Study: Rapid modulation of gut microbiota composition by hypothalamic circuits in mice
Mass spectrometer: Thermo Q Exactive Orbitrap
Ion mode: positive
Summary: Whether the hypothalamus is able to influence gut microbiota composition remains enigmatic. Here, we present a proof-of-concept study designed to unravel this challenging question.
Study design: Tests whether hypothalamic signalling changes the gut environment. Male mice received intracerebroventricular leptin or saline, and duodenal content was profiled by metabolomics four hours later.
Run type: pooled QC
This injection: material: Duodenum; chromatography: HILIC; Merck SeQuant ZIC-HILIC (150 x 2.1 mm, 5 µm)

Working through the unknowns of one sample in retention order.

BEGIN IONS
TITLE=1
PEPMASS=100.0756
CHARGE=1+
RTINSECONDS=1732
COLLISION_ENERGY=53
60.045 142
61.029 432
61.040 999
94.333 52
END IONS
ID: Tentative composition C5H10NO+. Much of the strong signal is not assigned to this ion.

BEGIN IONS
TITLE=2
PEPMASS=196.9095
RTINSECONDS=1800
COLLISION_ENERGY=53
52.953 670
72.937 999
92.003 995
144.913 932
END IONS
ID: Reads as inorganic or metal-containing ion.

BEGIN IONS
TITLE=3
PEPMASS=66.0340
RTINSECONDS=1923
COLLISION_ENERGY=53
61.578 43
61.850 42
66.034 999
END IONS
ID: Tentative composition C4H4N+. This ion alone may not settle the call.

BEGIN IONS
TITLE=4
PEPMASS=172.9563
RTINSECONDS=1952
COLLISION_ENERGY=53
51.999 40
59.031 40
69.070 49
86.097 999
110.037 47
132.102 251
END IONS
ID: Not annotated.
